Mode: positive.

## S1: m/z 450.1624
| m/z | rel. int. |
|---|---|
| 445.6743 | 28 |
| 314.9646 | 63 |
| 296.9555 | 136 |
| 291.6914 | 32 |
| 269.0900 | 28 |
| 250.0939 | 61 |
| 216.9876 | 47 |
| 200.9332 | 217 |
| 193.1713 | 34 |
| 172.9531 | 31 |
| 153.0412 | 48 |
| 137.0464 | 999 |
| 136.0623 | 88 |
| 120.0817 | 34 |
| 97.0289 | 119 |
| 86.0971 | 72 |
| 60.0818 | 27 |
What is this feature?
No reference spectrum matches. No confident formula. By mass alone: 97.0289 C5H5O2+, 86.0971 C5H12N+. It comes off at 29 s.

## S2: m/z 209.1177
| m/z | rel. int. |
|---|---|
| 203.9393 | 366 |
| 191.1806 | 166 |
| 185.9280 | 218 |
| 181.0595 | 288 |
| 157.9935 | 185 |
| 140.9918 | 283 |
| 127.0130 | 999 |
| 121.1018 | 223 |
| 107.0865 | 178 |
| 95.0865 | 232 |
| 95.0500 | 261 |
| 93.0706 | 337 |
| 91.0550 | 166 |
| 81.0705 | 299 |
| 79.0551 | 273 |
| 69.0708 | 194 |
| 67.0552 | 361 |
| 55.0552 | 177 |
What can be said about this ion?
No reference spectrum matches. No confident formula. By mass alone: 95.0500 C6H7O+, 93.0706 C7H9+, 81.0705 C6H9+, 79.0551 C6H7+, 67.0552 C5H7+. It comes off at 115 s.

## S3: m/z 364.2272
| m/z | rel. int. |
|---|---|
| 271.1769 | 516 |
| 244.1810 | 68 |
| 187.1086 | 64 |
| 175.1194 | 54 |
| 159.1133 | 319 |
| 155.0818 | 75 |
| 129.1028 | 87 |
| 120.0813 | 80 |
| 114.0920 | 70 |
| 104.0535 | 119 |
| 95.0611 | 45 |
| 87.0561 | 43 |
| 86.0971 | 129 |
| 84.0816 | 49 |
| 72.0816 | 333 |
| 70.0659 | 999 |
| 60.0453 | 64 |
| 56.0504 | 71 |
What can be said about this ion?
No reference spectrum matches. No confident formula. By mass alone: 120.0813 C8H10N+, 86.0971 C5H12N+, 72.0816 C4H10N+, 70.0659 C4H8N+, 56.0504 C3H6N+. It comes off at 136 s.

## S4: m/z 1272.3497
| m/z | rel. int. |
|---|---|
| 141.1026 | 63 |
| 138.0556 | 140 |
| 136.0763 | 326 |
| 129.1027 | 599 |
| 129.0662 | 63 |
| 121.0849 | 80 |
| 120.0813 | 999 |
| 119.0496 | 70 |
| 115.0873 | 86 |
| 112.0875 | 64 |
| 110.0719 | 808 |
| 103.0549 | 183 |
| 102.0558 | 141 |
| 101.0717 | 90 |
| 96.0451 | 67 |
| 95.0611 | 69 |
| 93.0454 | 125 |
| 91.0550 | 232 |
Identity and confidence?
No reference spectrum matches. No confident formula. By mass alone: 120.0813 C8H10N+, 110.0719 C5H8N3+, 103.0549 C8H7+, 102.0558 C4H8NO2+, 91.0550 C7H7+. It comes off at 154 s.

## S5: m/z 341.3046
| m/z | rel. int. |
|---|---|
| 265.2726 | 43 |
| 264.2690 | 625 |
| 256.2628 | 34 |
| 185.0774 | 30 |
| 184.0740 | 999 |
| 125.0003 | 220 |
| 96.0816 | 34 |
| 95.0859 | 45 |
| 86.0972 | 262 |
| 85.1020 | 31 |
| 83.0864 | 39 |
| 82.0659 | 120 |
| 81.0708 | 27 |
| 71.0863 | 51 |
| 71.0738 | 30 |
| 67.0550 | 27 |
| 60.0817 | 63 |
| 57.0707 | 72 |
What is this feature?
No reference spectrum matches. No confident formula. By mass alone: 86.0972 C5H12N+, 82.0659 C5H8N+, 71.0863 C5H11+, 60.0817 C3H10N+, 57.0707 C4H9+. It comes off at 288 s.

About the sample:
Source: Mus musculus
Acquired on: Q Exactive Plus
Latitude and longitude as deposited: 35.19 N, 97.44 W
Health: influenza
Method: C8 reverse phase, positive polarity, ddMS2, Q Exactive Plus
Treatment: influenza A virus infection
Extract: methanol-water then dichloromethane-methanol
Material: lung tissue
Title: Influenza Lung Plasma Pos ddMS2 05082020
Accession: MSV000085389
